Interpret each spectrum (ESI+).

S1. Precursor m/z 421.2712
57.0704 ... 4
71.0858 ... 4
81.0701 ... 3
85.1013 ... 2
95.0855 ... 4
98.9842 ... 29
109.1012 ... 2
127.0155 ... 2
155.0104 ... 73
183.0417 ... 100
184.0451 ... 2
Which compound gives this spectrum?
Tentative composition C21H42O6P+. Estimated probability 0.58. Elutes at 330 s.
Peak assignments: 183.0417: C5H12O5P+ | 155.0104: C3H8O5P+ | 98.9842: H4O4P+

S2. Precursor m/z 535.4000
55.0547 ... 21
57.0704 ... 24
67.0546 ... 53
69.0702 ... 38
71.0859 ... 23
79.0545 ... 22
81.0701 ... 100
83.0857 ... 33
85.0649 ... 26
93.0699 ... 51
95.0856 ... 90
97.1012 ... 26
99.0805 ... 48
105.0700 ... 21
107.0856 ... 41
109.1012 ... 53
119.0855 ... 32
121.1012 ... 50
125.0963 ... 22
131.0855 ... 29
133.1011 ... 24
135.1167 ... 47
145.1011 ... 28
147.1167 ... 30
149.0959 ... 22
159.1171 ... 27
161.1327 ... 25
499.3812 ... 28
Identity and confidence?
Ion C32H55O6+, likely [M+H]+ of C32H54O6; structure open. Estimated probability 0.73. Elutes at 323 s.
Peak assignments: 161.1327: C12H17+ | 159.1171: C12H15+ | 149.0959: C10H13O+ | 147.1167: C11H15+ | 145.1011: C11H13+ | 135.1167: C10H15+ | 133.1011: C10H13+ | 131.0855: C10H11+ | 125.0963: C8H13O+ | 121.1012: C9H13+ | 119.0855: C9H11+ | 109.1012: C8H13+ | 107.0856: C8H11+ | 105.0700: C8H9+ | 99.0805: C6H11O+ | 97.1012: C7H13+ | 95.0856: C7H11+ | 93.0699: C7H9+ | 85.0649: C5H9O+ | 83.0857: C6H11+ | 81.0701: C6H9+ | 79.0545: C6H7+ | 71.0859: C5H11+ | 69.0702: C5H9+ | 67.0546: C5H7+ | 57.0704: C4H9+ | 55.0547: C4H7+
Candidates for C32H54O6 [M+H]+, with the chance of each: 0.21 C=CC=CC(C)C1OC(=O)CCC=CC(C)C(O)CC(O)C=CC(C)C(O)C(C)CC(C)CCC(O)C1C | 0.03 C=CC=CC(C)C(O)C(C)C1CCC(C)CC(C)C(O)C(C)C=CC(O)CC(O)C(C)C=CCCC(=O)O1 | 0.76 other

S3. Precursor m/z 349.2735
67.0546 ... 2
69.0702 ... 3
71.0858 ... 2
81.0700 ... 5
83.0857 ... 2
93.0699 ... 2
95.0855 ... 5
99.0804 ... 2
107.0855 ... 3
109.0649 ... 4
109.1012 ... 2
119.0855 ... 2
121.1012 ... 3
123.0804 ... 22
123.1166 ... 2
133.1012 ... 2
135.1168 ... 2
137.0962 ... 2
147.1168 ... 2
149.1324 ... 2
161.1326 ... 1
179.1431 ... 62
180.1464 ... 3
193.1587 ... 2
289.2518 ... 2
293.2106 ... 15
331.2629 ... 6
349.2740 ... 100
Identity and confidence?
[M+H]+ of C22H36O3; a weak lead is 12,15-Epoxy-13,14-dimethyleicosa-10,12,14-trienoic acid, CCCCCc1oc(C=CCCCCCCCCC(=O)O)c(C)c1C or something close to it. Estimated probability 0.54. Elutes at 325 s.
Peak assignments: 349.2740: precursor | 331.2629: C22H35O2+ loss of H2O | 293.2106: C18H29O3+ loss of C4H8 | 179.1431: C12H19O+ | 123.0804: C8H11O+ | 121.1012: C9H13+ | 109.0649: C7H9O+ | 107.0855: C8H11+ | 95.0855: C7H11+ | 81.0700: C6H9+ | 69.0702: C5H9+
Candidates for C22H36O3 [M+H]+, with the chance of each: 0.54 12,15-Epoxy-13,14-dimethyleicosa-10,12,14-trienoic acid, CCCCCc1oc(C=CCCCCCCCCC(=O)O)c(C)c1C | 0.46 other

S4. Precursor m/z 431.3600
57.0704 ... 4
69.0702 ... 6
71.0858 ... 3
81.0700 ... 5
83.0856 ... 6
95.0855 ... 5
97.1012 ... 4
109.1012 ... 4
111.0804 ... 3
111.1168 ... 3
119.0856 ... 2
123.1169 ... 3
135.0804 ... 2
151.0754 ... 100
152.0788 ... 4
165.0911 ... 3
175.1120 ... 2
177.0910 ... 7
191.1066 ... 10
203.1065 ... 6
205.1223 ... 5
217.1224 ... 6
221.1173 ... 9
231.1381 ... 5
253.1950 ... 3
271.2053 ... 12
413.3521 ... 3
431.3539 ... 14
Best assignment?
Fragments with one fitting formula: 95.0855 C7H11+, 83.0856 C6H11+, 69.0702 C5H9+. No confident formula. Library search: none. Elutes at 330 s.

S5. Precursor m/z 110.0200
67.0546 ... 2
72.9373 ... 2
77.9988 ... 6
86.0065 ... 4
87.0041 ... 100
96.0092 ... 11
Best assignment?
Likely magnesium adduct ion: MgC2H4N3O+. A better scan would help confirm this. Estimated probability 0.90. Elutes at 326 s.

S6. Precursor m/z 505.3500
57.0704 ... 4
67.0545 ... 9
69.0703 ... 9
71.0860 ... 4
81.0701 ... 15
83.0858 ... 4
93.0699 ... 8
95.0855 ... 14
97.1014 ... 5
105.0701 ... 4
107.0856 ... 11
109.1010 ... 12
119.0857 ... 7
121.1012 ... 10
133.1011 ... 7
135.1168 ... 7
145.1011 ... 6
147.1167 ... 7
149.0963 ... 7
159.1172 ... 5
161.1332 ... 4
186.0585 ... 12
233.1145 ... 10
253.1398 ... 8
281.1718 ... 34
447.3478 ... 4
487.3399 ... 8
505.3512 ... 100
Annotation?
Ion C28H50NaO6+, likely [M+Na]+ of C28H50O6; structure open. Estimated probability 0.78. Elutes at 331 s.
Peak assignments: 505.3512: precursor | 487.3399: C28H48NaO5+ loss of H2O | 447.3478: C28H47O4+ loss of H3NaO2 | 281.1718: C14H26NaO4+ | 233.1145: C12H18NaO3+ | 161.1332: C12H17+ | 159.1172: C12H15+ | 149.0963: C10H13O+ | 147.1167: C11H15+ | 145.1011: C11H13+ | 135.1168: C10H15+ | 133.1011: C10H13+ | 121.1012: C9H13+ | 119.0857: C9H11+ | 109.1010: C8H13+ | 107.0856: C8H11+ | 105.0701: C8H9+ | 97.1014: C7H13+ | 95.0855: C7H11+ | 93.0699: C7H9+ | 83.0858: C6H11+ | 81.0701: C6H9+ | 71.0860: C5H11+ | 69.0703: C5H9+ | 67.0545: C5H7+ | 57.0704: C4H9+

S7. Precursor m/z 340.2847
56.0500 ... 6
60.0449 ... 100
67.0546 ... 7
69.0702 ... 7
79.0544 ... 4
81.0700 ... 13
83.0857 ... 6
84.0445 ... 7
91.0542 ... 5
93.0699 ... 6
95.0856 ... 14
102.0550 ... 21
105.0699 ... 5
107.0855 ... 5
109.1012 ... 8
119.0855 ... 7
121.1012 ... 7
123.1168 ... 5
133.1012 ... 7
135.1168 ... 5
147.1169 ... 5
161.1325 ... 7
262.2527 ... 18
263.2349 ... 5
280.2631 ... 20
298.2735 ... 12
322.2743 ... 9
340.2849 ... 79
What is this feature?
A weak lead: Cer 20:2;O2, C20H37NO3, [M+H]+. Estimated probability 0.58. Elutes at 324 s.
Peak assignments: 340.2849: precursor | 322.2743: C20H36NO2+ loss of H2O | 298.2735: C18H36NO2+ loss of C2H2O | 280.2631: C18H34NO+ loss of C2H4O2 | 262.2527: C18H32N+ loss of C2H6O3 | 161.1325: C12H17+ | 147.1169: C11H15+ | 135.1168: C10H15+ | 133.1012: C10H13+ | 123.1168: C9H15+ | 121.1012: C9H13+ | 119.0855: C9H11+ | 109.1012: C8H13+ | 107.0855: C8H11+ | 105.0699: C8H9+ | 102.0550: C4H8NO2+ | 95.0856: C7H11+ | 93.0699: C7H9+ | 91.0542: C7H7+ | 84.0445: C4H6NO+ | 83.0857: C6H11+ | 81.0700: C6H9+ | 69.0702: C5H9+ | 67.0546: C5H7+ | 60.0449: C2H6NO+ | 56.0500: C3H6N+

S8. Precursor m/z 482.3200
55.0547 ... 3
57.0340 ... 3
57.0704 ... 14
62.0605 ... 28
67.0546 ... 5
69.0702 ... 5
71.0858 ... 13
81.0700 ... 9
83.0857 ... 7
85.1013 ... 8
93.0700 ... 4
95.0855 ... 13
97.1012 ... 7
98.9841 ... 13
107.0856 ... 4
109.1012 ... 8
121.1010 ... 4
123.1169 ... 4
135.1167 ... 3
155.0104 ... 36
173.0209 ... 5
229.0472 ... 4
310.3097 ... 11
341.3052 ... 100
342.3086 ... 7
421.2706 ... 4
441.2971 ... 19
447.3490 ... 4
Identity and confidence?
Fragments with one fitting formula: 109.1012 C8H13+, 97.1012 C7H13+, 95.0855 C7H11+, 85.1013 C6H13+, 83.0857 C6H11+, 81.0700 C6H9+, 71.0858 C5H11+, 69.0702 C5H9+, 67.0546 C5H7+, 62.0605 C2H8NO+, 57.0704 C4H9+. No confident formula. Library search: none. Elutes at 322 s.

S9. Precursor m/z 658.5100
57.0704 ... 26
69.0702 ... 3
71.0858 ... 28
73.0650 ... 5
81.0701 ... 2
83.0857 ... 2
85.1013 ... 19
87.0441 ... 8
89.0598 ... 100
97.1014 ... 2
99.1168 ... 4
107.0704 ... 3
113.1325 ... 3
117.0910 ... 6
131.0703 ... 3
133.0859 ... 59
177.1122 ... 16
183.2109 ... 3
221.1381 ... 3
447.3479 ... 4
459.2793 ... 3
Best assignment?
[M+NH4]+ of C33H68O11; a weak lead is C13-Alcohol-10-ethoxylate, CCCCCCCCCCCCCOCCOCCOCCOCCOCCOCCOCCOCCOCCOCCO or something close to it. Estimated probability 0.53. Elutes at 330 s.
Peak assignments: 177.1122: C8H17O4+ | 133.0859: C6H13O3+ | 117.0910: C6H13O2+ | 89.0598: C4H9O2+ | 87.0441: C4H7O2+ | 85.1013: C6H13+ | 73.0650: C4H9O+ | 71.0858: C5H11+ | 57.0704: C4H9+
Candidates for C33H68O11 [M+NH4]+, with the chance of each: 0.38 C13-Alcohol-10-ethoxylate, CCCCCCCCCCCCCOCCOCCOCCOCCOCCOCCOCCOCCOCCOCCO | 0.04 CC(C)CCCCCCCCCCOCCOCCOCCOCCOCCOCCOCCOCCOCCOCCO | 0.58 other

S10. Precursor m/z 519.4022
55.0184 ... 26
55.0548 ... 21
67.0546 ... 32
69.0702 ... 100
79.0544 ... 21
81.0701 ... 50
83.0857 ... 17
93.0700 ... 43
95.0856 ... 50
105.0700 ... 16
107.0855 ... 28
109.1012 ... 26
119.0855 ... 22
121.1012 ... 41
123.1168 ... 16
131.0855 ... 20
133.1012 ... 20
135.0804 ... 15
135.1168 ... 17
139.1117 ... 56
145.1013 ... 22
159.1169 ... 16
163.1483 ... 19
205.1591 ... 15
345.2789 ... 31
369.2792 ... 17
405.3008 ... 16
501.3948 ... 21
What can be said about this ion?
Ion C32H55O5+, likely [M+H]+ of C32H54O5; structure open. Estimated probability 0.74. Elutes at 327 s.
Peak assignments: 501.3948: C32H53O4+ loss of H2O | 405.3008: C25H41O4+ | 345.2789: C23H37O2+ | 205.1591: C14H21O+ | 163.1483: C12H19+ | 159.1169: C12H15+ | 145.1013: C11H13+ | 139.1117: C9H15O+ | 135.1168: C10H15+ | 135.0804: C9H11O+ | 133.1012: C10H13+ | 131.0855: C10H11+ | 123.1168: C9H15+ | 121.1012: C9H13+ | 119.0855: C9H11+ | 109.1012: C8H13+ | 107.0855: C8H11+ | 105.0700: C8H9+ | 95.0856: C7H11+ | 93.0700: C7H9+ | 83.0857: C6H11+ | 81.0701: C6H9+ | 79.0544: C6H7+ | 69.0702: C5H9+ | 67.0546: C5H7+ | 55.0548: C4H7+ | 55.0184: C3H3O+

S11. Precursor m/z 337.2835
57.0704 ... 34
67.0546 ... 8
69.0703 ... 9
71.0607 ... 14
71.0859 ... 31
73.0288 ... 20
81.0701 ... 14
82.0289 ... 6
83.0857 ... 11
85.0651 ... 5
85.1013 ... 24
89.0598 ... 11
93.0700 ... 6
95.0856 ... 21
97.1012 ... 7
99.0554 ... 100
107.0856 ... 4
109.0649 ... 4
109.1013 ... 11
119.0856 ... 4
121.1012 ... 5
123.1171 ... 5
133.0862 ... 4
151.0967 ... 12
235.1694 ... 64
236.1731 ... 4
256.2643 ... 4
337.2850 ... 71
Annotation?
Fragments with one fitting formula: 123.1171 C9H15+, 109.1013 C8H13+, 99.0554 C4H7N2O+, 97.1012 C7H13+, 95.0856 C7H11+, 93.0700 C7H9+, 89.0598 C4H9O2+, 85.1013 C6H13+, 83.0857 C6H11+, 82.0289 C4H4NO+, 81.0701 C6H9+, 73.0288 C3H5O2+, 71.0859 C5H11+, 71.0607 C3H7N2+, 69.0703 C5H9+, 67.0546 C5H7+, 57.0704 C4H9+. Formula candidates: C20H37N2O2+ (score 0.23, explains 96%). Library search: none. Elutes at 324 s.

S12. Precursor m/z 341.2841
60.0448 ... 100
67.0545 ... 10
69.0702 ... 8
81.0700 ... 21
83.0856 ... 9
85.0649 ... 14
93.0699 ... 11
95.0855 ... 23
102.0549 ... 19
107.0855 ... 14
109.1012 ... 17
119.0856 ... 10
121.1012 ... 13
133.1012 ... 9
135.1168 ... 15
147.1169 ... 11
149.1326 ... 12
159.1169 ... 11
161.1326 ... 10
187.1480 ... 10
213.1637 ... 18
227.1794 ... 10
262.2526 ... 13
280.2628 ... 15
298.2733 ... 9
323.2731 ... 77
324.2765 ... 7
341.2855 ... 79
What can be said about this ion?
The ion is C24H37O+. Estimated probability 1.00. Elutes at 323 s.
Peak assignments: 341.2855: precursor | 323.2731: C24H35+ loss of H2O | 227.1794: C17H23+ | 213.1637: C16H21+ | 187.1480: C14H19+ | 161.1326: C12H17+ | 159.1169: C12H15+ | 149.1326: C11H17+ | 147.1169: C11H15+ | 135.1168: C10H15+ | 133.1012: C10H13+ | 121.1012: C9H13+ | 119.0856: C9H11+ | 109.1012: C8H13+ | 107.0855: C8H11+ | 95.0855: C7H11+ | 93.0699: C7H9+ | 85.0649: C5H9O+ | 83.0856: C6H11+ | 81.0700: C6H9+ | 69.0702: C5H9+ | 67.0545: C5H7+

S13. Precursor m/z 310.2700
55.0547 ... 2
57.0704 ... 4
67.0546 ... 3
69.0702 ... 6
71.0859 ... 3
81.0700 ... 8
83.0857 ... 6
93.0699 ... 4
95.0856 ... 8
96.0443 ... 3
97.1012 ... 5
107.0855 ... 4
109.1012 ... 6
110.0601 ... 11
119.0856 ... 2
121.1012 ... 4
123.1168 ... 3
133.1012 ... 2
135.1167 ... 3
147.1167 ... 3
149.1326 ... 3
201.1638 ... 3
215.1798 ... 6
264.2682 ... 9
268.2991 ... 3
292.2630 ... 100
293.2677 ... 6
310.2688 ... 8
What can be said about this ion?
Fragments with one fitting formula: 110.0601 C6H8NO+, 109.1012 C8H13+, 95.0856 C7H11+, 83.0857 C6H11+, 81.0700 C6H9+, 69.0702 C5H9+. No confident formula. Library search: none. Elutes at 328 s.

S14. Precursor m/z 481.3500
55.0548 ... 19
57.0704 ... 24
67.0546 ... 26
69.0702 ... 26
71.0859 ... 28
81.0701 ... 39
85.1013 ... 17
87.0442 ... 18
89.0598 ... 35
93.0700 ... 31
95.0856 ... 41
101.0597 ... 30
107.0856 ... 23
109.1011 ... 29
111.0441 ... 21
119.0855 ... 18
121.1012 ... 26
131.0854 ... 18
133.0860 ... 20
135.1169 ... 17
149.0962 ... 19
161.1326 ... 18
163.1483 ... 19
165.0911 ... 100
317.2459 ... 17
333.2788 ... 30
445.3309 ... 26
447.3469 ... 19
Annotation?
Tentative composition C28H49O6+. A better scan would help confirm this. Estimated probability 0.67. Elutes at 329 s.
Peak assignments: 445.3309: C28H45O4+ loss of 2 H2O | 333.2788: C22H37O2+ | 165.0911: C10H13O2+ | 163.1483: C12H19+ | 161.1326: C12H17+ | 149.0962: C10H13O+ | 135.1169: C10H15+ | 131.0854: C10H11+ | 121.1012: C9H13+ | 119.0855: C9H11+ | 111.0441: C6H7O2+ | 109.1011: C8H13+ | 107.0856: C8H11+ | 101.0597: C5H9O2+ | 95.0856: C7H11+ | 93.0700: C7H9+ | 87.0442: C4H7O2+ | 85.1013: C6H13+ | 81.0701: C6H9+ | 71.0859: C5H11+ | 69.0702: C5H9+ | 67.0546: C5H7+ | 57.0704: C4H9+ | 55.0548: C4H7+

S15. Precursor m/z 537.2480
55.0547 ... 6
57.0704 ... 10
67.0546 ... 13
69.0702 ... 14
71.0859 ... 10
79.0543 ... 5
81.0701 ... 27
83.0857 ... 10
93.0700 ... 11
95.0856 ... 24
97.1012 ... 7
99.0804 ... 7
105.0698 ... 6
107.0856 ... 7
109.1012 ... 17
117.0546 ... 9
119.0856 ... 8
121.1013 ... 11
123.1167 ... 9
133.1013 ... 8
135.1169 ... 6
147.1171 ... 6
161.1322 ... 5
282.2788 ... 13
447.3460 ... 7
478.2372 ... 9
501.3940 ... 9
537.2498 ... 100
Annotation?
Formula candidates: C31H37O8+ (score 0.59, explains 86%). If C31H37O8+: peaks explained: 161.1322 C12H17+, 147.1171 C11H15+, 135.1169 C10H15+, 133.1013 C10H13+, 123.1167 C9H15+, 121.1013 C9H13+, 119.0856 C9H11+, 117.0546 C5H9O3+, 109.1012 C8H13+, 107.0856 C8H11+, 105.0698 C8H9+, 99.0804 C6H11O+, 97.1012 C7H13+, 95.0856 C7H11+, 93.0700 C7H9+, 83.0857 C6H11+, 81.0701 C6H9+, 79.0543 C6H7+, 71.0859 C5H11+, 69.0702 C5H9+, 67.0546 C5H7+, 57.0704 C4H9+, 55.0547 C4H7+. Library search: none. Elutes at 331 s.

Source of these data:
Sample origin: Homo sapiens
MS platform: Q Exactive
Preparation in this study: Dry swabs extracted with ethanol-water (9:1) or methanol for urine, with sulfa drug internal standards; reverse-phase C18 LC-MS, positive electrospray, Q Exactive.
This injection: extract: ethanol-water (9:1); method: C18 positive ESI, Q Exactive; material: feces; clinical group: healthy
Project: Amerindians UrbanizationGradient
Keywords: feces, urine, skin, urban
